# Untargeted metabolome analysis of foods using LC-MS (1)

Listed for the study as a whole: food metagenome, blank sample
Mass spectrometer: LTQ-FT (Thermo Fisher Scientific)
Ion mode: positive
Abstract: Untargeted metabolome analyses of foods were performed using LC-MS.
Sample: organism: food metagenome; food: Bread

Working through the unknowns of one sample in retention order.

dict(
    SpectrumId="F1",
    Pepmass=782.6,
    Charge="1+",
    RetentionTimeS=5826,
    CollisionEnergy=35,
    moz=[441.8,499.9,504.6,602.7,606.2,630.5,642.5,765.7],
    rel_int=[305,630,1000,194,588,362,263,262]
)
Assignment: Ion formula probably C44H81NO8P+.

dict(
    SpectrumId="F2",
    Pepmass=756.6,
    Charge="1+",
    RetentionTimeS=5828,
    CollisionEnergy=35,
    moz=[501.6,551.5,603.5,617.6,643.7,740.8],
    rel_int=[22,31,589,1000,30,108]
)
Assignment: Ion formula probably C42H79NO8P+. This scan alone may not settle the call.

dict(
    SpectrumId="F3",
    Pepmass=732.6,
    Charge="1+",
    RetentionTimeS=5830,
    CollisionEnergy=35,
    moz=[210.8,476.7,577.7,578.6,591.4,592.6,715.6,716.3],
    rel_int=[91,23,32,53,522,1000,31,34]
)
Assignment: Ion formula probably C40H79NO8P+. This scan alone may not settle the call.

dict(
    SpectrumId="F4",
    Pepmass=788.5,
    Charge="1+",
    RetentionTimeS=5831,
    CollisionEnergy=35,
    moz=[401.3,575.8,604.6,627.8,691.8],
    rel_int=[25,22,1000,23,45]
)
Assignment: Ion formula probably C42H79NO10P+. This scan alone may not settle the call.

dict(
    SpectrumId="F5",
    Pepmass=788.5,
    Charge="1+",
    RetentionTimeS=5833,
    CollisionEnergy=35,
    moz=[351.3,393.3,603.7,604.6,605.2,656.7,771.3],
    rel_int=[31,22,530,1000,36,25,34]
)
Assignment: Ion formula probably C42H79NO10P+.

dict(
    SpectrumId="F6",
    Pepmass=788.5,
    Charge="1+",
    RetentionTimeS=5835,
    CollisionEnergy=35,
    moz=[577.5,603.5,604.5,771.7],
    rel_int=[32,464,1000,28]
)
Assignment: Ion C42H79NO10P+, likely [M+H]+ of C42H78NO10P; structure open.

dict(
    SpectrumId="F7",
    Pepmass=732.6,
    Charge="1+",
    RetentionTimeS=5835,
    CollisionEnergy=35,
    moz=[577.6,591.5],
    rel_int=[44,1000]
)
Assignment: Ion formula probably C40H79NO8P+. This scan alone may not settle the call.

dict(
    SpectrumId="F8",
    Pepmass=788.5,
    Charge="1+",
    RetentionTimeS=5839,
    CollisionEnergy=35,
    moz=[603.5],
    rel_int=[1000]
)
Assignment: Ion formula probably C42H79NO10P+. This scan alone may not settle the call.

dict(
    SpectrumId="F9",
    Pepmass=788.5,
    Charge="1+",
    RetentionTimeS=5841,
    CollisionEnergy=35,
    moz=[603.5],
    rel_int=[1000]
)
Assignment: Ion formula probably C42H79NO10P+. This scan alone may not settle the call.

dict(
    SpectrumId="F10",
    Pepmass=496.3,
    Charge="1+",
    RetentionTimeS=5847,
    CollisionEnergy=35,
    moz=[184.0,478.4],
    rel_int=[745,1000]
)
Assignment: Ion formula probably C24H51NO7P+. This scan alone may not settle the call.

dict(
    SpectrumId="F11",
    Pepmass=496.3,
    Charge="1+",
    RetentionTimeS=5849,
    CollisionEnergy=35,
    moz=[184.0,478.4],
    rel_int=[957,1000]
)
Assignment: Ion formula probably C24H51NO7P+. This scan alone may not settle the call.

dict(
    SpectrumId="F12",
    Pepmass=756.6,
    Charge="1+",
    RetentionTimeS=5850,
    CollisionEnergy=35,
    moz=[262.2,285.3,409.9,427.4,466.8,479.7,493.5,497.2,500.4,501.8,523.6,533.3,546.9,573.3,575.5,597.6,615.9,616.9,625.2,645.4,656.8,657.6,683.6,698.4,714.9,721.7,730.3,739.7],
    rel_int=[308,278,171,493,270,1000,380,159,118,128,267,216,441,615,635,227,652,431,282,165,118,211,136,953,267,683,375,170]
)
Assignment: Ion formula probably C42H79NO8P+.

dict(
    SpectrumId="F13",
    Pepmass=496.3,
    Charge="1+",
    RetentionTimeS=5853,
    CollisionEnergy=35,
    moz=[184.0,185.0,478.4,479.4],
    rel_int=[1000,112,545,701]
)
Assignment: Ion formula probably C24H51NO7P+. This scan alone may not settle the call.

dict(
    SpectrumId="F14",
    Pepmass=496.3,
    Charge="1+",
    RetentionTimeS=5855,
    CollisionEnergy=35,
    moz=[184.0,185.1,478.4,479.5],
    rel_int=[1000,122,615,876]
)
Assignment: Ion formula probably C24H51NO7P+. This scan alone may not settle the call.

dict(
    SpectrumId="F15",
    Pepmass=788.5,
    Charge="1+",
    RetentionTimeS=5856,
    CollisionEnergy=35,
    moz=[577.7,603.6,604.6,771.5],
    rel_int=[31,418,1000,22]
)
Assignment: Ion C42H79NO10P+, likely [M+H]+ of C42H78NO10P; structure open. This scan alone may not settle the call.

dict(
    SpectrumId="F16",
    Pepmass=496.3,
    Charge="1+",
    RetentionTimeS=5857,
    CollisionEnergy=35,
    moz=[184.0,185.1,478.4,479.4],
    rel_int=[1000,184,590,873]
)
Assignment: Ion formula probably C24H51NO7P+. This scan alone may not settle the call.

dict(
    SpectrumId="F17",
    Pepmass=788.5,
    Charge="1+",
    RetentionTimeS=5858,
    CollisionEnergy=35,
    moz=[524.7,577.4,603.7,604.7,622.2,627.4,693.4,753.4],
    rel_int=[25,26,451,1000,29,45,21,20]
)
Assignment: Ion formula probably C42H79NO10P+. This scan alone may not settle the call.

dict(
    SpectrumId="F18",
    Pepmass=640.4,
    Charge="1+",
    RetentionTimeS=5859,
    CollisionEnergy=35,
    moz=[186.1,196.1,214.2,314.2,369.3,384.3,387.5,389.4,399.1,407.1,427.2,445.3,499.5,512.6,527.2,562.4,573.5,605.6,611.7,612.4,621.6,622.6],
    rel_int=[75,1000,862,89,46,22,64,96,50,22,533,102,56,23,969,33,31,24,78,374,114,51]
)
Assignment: Tentatively Enniatin B, CC(C)C1OC(=O)C(C(C)C)N(C)C(=O)C(C(C)C)OC(=O)C(C(C)C)N(C)C(=O)C(C(C)C)OC(=O)C(C(C)C)N(C)C1=O (C33H57N3O9, [M+H]+).
Possible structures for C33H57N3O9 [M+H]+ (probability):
Enniatin B, CC(C)C1OC(=O)C(C(C)C)N(C)C(=O)C(C(C)C)OC(=O)C(C(C)C)N(C)C(=O)C(C(C)C)OC(=O)C(C(C)C)N(C)C1=O 0.62
something else 0.38

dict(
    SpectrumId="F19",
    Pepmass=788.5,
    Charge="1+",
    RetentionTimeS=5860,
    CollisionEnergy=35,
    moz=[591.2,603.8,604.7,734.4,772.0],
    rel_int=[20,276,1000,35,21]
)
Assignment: Ion formula probably C42H79NO10P+.
